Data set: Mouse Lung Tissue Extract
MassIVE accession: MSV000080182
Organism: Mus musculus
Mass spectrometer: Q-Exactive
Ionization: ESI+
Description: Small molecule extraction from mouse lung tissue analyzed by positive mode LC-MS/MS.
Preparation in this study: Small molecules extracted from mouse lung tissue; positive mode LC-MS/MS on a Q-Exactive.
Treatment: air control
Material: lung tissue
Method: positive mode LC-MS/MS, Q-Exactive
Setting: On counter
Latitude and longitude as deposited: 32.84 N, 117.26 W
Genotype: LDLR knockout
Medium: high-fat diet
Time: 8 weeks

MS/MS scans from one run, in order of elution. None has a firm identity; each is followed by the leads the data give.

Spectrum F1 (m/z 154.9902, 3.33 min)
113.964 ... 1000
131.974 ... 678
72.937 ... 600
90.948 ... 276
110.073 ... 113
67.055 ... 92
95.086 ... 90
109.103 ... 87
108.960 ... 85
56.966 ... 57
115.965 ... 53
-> Likely inorganic or metal-containing ion. (p = 0.80)

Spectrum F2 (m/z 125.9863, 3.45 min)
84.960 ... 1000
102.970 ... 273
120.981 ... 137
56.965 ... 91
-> Probably not a sample metabolite as such: calcium adduct ion, CaC3H4NO2+. (p = 0.65)

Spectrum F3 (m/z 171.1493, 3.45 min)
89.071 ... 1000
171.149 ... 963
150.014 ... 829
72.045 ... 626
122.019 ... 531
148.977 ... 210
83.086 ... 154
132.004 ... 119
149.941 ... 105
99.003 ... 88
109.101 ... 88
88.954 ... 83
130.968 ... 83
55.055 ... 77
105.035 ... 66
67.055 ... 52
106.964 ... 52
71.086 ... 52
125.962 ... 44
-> The ion is C9H19N2O+. This scan alone may not settle the call.

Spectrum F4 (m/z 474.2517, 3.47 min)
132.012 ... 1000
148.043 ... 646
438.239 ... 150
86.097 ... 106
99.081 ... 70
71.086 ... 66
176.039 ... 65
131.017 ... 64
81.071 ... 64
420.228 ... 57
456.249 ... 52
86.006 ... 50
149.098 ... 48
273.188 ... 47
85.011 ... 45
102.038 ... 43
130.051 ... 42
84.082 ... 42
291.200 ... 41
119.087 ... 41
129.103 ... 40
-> Likely formula C23H39NO7S ([M+H]+, ion C23H40NO7S+). This scan alone may not settle the call. (p = 0.78).
Assigned peaks: m/z 291.200 C15H31O3S+ loss of C8H9NO4; m/z 273.188 C15H29O2S+; m/z 148.043 C5H10NO2S+; m/z 132.012 C4H6NO2S+; m/z 131.017 C5H7O2S+; m/z 130.051 C5H8NO3+; m/z 119.087 C9H11+; m/z 102.038 C4H8NS+; m/z 99.081 C6H11O+; m/z 86.097 C5H12N+; m/z 86.006 C3H4NS+; m/z 85.011 C4H5S+; m/z 84.082 C5H10N+; m/z 81.071 C6H9+; m/z 71.086 C5H11+

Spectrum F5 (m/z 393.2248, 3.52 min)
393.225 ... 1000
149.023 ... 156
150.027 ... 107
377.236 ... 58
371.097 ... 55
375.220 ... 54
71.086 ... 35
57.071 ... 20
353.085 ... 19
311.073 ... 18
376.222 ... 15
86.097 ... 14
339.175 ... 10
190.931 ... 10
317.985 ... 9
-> Ion formula probably C22H33O6+. This scan alone may not settle the call.

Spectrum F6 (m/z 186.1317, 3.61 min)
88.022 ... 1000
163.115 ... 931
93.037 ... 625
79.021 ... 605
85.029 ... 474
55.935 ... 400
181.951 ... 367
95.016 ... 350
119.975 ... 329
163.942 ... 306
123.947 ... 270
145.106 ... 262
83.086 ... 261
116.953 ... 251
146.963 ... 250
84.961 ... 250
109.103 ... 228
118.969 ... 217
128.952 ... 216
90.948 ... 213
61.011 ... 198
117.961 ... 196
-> Ion formula probably C10H20NS+. Much of the strong signal is not assigned to this ion.

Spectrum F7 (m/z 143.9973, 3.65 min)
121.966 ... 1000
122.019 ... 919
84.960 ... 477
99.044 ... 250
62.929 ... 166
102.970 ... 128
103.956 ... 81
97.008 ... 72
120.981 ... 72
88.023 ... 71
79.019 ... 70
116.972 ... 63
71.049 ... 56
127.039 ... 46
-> Likely inorganic or metal-containing ion. This scan alone may not settle the call. (p = 0.75)

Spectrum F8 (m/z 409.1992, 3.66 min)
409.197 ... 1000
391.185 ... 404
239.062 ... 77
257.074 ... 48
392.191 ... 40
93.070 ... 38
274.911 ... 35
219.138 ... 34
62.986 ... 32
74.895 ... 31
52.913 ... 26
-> Ion formula probably C23H30NaO5+. This scan alone may not settle the call.

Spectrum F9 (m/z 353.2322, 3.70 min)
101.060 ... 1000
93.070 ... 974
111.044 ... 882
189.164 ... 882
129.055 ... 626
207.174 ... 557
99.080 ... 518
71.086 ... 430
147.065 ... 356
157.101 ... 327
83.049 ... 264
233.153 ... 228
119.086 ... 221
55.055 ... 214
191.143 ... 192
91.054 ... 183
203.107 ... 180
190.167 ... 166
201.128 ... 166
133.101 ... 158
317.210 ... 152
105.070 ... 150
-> Tentatively PGI2, CCCCCC(O)C=CC1C(O)CC2OC(=CCCCC(=O)O)CC21 or a related isomer (C20H32O5, [M+H]+). (p = 0.52).
Assigned peaks: m/z 317.210 C20H29O3+ loss of 2 H2O; m/z 233.153 C15H21O2+ loss of C5H12O3; m/z 207.174 C14H23O+ loss of C6H10O4; m/z 191.143 C13H19O+ loss of C7H14O4; m/z 189.164 C14H21+ loss of C6H12O5; m/z 157.101 C12H13+ loss of C8H20O5; m/z 147.065 C6H11O4+; m/z 133.101 C10H13+; m/z 129.055 C6H9O3+; m/z 119.086 C9H11+; m/z 111.044 C6H7O2+; m/z 105.070 C8H9+; m/z 101.060 C5H9O2+; m/z 99.080 C6H11O+; m/z 93.070 C7H9+; m/z 91.054 C7H7+; m/z 83.049 C5H7O+; m/z 71.086 C5H11+; m/z 55.055 C4H7+
Ranked candidates: 6-keto-PGF1a, CCCCCC(O)C=CC1C(O)CC(O)C1CC(=O)CCCCC(=O)O as [M+H-H2O]+ (30%); PGI2, CCCCCC(O)C=CC1C(O)CC2OC(=CCCCC(=O)O)CC21 as [M+H]+ (19%); not listed (51%)

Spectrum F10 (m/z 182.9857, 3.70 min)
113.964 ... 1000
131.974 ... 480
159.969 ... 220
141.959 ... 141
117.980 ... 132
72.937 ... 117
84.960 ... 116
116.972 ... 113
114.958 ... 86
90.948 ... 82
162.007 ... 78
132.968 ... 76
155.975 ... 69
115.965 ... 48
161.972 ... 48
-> Likely inorganic or metal-containing ion. (p = 0.80)

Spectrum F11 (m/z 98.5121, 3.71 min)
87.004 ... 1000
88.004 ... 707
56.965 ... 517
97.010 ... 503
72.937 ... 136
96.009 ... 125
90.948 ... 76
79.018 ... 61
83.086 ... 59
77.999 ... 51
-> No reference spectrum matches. No confident formula.

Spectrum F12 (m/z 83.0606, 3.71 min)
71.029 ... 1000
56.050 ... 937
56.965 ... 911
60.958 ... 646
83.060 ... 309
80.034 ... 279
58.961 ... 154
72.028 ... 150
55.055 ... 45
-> Ion formula probably C4H7N2+. The call may need more than this one scan. Much of the strong signal is not assigned to this ion.

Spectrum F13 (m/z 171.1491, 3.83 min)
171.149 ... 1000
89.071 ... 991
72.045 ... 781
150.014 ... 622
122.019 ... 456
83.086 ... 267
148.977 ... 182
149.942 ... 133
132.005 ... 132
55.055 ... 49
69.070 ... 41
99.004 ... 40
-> Tentatively 3-Cyclohexyl-1,1-dimethylurea, CN(C)C(=O)NC1CCCCC1 (C9H18N2O, [M+H]+). (p = 0.62).
Assigned peaks: m/z 171.149 C9H19N2O+ precursor; m/z 89.071 C3H9N2O+ loss of C6H10; m/z 83.086 C6H11+ loss of C3H8N2O; m/z 72.045 C3H6NO+ loss of C6H13N; m/z 69.070 C5H9+ loss of C4H10N2O; m/z 55.055 C4H7+ loss of C5H12N2O
Ranked candidates for C9H18N2O [M+H]+: 3-Cyclohexyl-1,1-dimethylurea, CN(C)C(=O)NC1CCCCC1 (62%); not listed (38%)

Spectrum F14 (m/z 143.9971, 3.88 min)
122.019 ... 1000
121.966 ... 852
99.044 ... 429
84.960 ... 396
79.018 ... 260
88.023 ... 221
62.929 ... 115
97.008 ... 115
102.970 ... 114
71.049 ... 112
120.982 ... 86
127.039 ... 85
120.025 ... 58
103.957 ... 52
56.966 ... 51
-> Likely inorganic or metal-containing ion. This scan alone may not settle the call. (p = 0.78)

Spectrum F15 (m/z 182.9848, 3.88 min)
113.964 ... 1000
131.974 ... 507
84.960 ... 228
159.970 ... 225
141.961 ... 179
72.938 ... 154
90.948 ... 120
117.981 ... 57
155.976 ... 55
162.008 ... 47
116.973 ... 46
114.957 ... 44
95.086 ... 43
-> Likely inorganic or metal-containing ion. (p = 0.80)

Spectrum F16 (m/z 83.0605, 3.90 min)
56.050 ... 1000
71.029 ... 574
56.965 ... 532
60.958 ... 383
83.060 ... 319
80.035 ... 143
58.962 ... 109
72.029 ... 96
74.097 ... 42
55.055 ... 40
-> Ion formula probably C4H7N2+. The call may need more than this one scan. Much of the strong signal is not assigned to this ion.

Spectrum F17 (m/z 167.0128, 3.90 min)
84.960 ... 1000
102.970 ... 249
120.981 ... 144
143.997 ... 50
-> Probably not a sample metabolite as such: calcium adduct ion, CaC5H7N2O2+. (p = 0.89)

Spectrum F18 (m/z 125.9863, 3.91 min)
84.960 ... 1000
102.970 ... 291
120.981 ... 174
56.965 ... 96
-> Probably not a sample metabolite as such: calcium adduct ion, CaC3H4NO2+. (p = 0.65)

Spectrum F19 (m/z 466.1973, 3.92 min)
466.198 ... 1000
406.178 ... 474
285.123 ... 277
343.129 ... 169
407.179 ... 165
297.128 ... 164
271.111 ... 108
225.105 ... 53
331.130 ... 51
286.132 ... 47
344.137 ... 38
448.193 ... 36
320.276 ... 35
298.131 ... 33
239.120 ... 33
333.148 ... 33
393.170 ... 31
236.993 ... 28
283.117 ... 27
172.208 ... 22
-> Likely formula C25H27N3O6 ([M+H]+, ion C25H28N3O6+). (p = 0.74).
Assigned peaks: m/z 466.198 C25H28N3O6+ precursor; m/z 406.178 C23H24N3O4+ loss of C2H4O2; m/z 393.170 C24H25O5+ loss of CH3N3O; m/z 343.129 C18H19N2O5+ loss of C7H9NO; m/z 333.148 C22H21O3+ loss of C3H7N3O3; m/z 331.130 C17H19N2O5+ loss of C8H9NO; m/z 297.128 C22H17O+ loss of C3H11N3O5; m/z 285.123 C16H17N2O3+ loss of C9H11NO3; m/z 271.111 C20H15O+ loss of C5H13N3O5
Ranked candidates for C25H27N3O6 [M+H]+: C=CC1=C(C)C(=Cc2[nH]c(C=C3NC(=O)C(C)=C3CCC(=O)O)c(CCC(=O)O)c2C)NC1=O (30%); Uroerythrin, C=CC1=C(C)C(=O)N=C1C=c1[nH]c(=Cc2[nH]c(O)c(C)c2CCC(=O)O)c(CCC(=O)O)c1C (30%); not listed (40%)

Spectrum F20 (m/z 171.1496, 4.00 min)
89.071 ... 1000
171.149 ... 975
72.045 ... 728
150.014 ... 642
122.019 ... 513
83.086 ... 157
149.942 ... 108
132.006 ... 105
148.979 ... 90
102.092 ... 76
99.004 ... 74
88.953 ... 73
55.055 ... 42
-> Tentatively 3-Cyclohexyl-1,1-dimethylurea, CN(C)C(=O)NC1CCCCC1 (C9H18N2O, [M+H]+). (p = 0.62).
Assigned peaks: m/z 171.149 C9H19N2O+ precursor; m/z 102.092 C5H12NO+ loss of C4H7N; m/z 89.071 C3H9N2O+ loss of C6H10; m/z 83.086 C6H11+ loss of C3H8N2O; m/z 72.045 C3H6NO+ loss of C6H13N; m/z 55.055 C4H7+ loss of C5H12N2O
Ranked candidates for C9H18N2O [M+H]+: 3-Cyclohexyl-1,1-dimethylurea, CN(C)C(=O)NC1CCCCC1 (62%); not listed (38%)

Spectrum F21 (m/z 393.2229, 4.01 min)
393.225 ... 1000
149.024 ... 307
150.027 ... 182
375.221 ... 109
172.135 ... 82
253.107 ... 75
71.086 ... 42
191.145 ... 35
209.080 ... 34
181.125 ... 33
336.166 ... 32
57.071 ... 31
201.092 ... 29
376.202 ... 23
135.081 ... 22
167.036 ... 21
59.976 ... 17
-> Likely formula C20H34O6 ([M+Na]+, ion C20H34NaO6+). (p = 0.86).
Assigned peaks: m/z 393.225 C20H34NaO6+ precursor; m/z 253.107 C13H17O5+ loss of C7H17NaO; m/z 209.080 C11H13O4+ loss of C9H21NaO2; m/z 201.092 C13H13O2+ loss of C7H21NaO4; m/z 149.024 C8H5O3+; m/z 135.081 C9H11O+; m/z 71.086 C5H11+; m/z 57.071 C4H9+
Ranked candidates for C20H34O6 [M+Na]+: 6-keto-PGF1a, CCCCCC(O)C=CC1C(O)CC(O)C1CC(=O)CCCCC(=O)O (30%); 19R-Hydroxy-PGE1, CC(O)CCCC(O)C=CC1C(O)CC(=O)C1CCCCCCC(=O)O (8%); CC1(O)CC23CC1CCC2C(C)(O)C1CC(O)C(C)(C)C1(O)C(O)C3O (7%); grayanotoxin III, CC1(O)CC23CC(O)C4(O)C(CC(O)C4(C)C)C(C)(O)C2CCC1C3O (5%); 19-hydroxyprostaglandin H1, CC(O)CCCC(O)C=CC1C2CC(OO2)C1CCCCCCC(=O)O (3%); not listed (47%)

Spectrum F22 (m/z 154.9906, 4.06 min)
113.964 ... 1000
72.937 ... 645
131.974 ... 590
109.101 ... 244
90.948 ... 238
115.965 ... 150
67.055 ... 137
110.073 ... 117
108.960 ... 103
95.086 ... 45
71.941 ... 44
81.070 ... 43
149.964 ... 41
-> Likely inorganic or metal-containing ion. (p = 0.80)
